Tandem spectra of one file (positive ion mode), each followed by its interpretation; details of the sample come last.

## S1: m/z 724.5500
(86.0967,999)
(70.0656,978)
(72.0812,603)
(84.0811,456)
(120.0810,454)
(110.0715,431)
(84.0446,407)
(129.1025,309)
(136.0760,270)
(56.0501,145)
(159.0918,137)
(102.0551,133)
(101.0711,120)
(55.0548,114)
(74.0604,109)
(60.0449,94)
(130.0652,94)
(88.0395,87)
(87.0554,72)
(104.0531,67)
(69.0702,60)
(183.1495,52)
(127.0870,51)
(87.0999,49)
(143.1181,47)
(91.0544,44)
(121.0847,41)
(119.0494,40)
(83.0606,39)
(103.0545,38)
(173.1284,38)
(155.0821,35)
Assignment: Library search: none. No confident formula. Low-mass fragments fit 159.0918 C10H11N2+, 136.0760 C8H10NO+, 130.0652 C9H8N+, 129.1025 C6H13N2O+, 127.0870 C6H11N2O+, 120.0810 C8H10N+, 110.0715 C5H8N3+, 102.0551 C4H8NO2+, 101.0711 C4H9N2O+, 88.0395 C3H6NO2+, 87.0554 C3H7N2O+, 86.0967 C5H12N+, 84.0811 C5H10N+, 84.0446 C4H6NO+, 74.0604 C3H8NO+, 72.0812 C4H10N+, 70.0656 C4H8N+, 69.0702 C5H9+, 60.0449 C2H6NO+, 56.0501 C3H6N+, 55.0548 C4H7+. Retention 285 s.

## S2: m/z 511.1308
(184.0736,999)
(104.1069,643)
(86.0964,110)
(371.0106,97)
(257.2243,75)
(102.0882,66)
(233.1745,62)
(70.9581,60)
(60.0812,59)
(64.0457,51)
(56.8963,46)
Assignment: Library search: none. Candidate ion formulas, none certain: C20H23N4O12+ (71% of fragment height). Low-mass fragments fit 104.1069 C5H14NO+, 86.0964 C5H12N+, 60.0812 C3H10N+. Retention 397 s.

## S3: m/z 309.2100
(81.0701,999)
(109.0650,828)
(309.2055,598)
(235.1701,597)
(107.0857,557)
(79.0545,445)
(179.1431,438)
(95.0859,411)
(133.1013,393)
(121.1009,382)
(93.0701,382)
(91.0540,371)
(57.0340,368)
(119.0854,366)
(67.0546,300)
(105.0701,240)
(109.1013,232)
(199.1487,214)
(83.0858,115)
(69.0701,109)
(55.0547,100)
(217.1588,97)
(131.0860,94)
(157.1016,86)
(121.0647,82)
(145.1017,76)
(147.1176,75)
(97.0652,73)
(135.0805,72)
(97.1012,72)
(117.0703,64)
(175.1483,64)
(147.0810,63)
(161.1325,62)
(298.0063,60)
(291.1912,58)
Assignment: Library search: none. No confident formula. Low-mass fragments fit 161.1325 C12H17+, 147.1176 C11H15+, 145.1017 C11H13+, 133.1013 C10H13+, 131.0860 C10H11+, 121.1009 C9H13+, 119.0854 C9H11+, 117.0703 C9H9+, 109.1013 C8H13+, 109.0650 C7H9O+, 107.0857 C8H11+, 105.0701 C8H9+, 97.1012 C7H13+, 97.0652 C6H9O+, 95.0859 C7H11+, 93.0701 C7H9+, 91.0540 C7H7+, 83.0858 C6H11+, 81.0701 C6H9+, 79.0545 C6H7+, 69.0701 C5H9+, 67.0546 C5H7+, 57.0340 C3H5O+, 55.0547 C4H7+. Retention 301 s.

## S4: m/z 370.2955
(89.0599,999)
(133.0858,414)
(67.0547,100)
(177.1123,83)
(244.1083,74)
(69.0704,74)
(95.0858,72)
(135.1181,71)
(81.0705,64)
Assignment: Best ion formula, uncertain: C21H40NO4+. Retention 440 s.
Peaks: 135.1181 = C10H15+; 95.0858 = C7H11+; 81.0705 = C6H9+; 69.0704 = C5H9+; 67.0547 = C5H7+

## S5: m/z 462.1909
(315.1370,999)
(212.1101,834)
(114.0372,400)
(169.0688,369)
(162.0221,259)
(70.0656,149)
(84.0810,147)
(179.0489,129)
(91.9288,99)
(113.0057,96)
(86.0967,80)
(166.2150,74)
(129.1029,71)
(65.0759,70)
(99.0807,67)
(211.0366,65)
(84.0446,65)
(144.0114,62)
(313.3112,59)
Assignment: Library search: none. Candidate ion formulas, none certain: C19H32N3O8S+ (83% of fragment height). Low-mass fragments fit 129.1029 C6H13N2O+, 99.0807 C6H11O+, 86.0967 C5H12N+, 84.0810 C5H10N+, 84.0446 C4H6NO+, 70.0656 C4H8N+. Retention 178 s.

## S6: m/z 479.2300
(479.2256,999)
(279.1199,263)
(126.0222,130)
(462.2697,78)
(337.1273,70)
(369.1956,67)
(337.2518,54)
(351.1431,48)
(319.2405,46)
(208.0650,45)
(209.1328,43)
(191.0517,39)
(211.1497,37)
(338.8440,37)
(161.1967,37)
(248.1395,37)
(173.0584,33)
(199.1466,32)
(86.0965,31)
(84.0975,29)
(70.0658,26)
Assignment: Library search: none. No confident formula. Low-mass fragments fit 86.0965 C5H12N+, 70.0658 C4H8N+. Retention 254 s.

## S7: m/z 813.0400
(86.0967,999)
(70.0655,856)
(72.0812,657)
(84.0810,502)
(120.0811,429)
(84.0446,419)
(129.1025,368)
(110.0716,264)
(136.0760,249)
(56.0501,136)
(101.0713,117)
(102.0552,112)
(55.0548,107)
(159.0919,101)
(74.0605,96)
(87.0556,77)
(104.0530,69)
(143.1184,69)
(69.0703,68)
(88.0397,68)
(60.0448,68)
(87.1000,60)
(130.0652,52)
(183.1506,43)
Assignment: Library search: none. No confident formula. Low-mass fragments fit 159.0919 C10H11N2+, 143.1184 C7H15N2O+, 136.0760 C8H10NO+, 130.0652 C9H8N+, 129.1025 C6H13N2O+, 120.0811 C8H10N+, 110.0716 C5H8N3+, 102.0552 C4H8NO2+, 101.0713 C4H9N2O+, 88.0397 C3H6NO2+, 87.0556 C3H7N2O+, 86.0967 C5H12N+, 84.0810 C5H10N+, 84.0446 C4H6NO+, 74.0605 C3H8NO+, 72.0812 C4H10N+, 70.0655 C4H8N+, 69.0703 C5H9+, 60.0448 C2H6NO+, 56.0501 C3H6N+, 55.0548 C4H7+. Retention 282 s.

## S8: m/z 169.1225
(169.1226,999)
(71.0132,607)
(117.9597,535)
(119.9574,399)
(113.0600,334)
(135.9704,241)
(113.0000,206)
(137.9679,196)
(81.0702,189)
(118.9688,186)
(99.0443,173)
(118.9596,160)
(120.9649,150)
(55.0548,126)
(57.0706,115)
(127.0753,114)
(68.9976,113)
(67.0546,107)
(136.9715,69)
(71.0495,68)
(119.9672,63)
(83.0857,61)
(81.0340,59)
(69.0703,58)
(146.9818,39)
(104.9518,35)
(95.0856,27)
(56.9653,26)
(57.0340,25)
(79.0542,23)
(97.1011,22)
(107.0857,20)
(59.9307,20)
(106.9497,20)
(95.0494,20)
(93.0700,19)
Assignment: C10H17O2+; most likely C10H16O2 as [M+H]+. No structure assigned. Retention 421 s.

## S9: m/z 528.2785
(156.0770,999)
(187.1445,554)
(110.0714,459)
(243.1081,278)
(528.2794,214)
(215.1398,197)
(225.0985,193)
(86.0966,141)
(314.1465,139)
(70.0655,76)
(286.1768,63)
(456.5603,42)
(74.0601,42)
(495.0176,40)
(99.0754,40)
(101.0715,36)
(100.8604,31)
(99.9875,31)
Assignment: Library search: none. No confident formula. Low-mass fragments fit 156.0770 C6H10N3O2+, 110.0714 C5H8N3+, 86.0966 C5H12N+, 70.0655 C4H8N+. Retention 142 s.

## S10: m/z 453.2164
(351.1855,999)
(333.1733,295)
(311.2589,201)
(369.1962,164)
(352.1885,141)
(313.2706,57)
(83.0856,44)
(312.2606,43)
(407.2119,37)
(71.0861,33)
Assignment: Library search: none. Candidate ion formulas, none certain: C20H39O7P2+ (84% of fragment height). The first would be C20H38O7P2 as [M+H]+. Under C20H39O7P2+: fragment formulas: 369.1962 C16H35O5P2+, 351.1855 C16H33O4P2+, 333.1733 C16H31O3P2+, 311.2589 C19H35O3+, 83.0856 C6H11+. Retention 362 s.

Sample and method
Organism: Mus musculus
Acquired on: Q Exactive
Method: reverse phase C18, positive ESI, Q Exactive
Extract: methanol-water (1:1)
Material: esophagus
Project: ABX 3D Mouse Plates 1-16
Keywords: 3DMouse
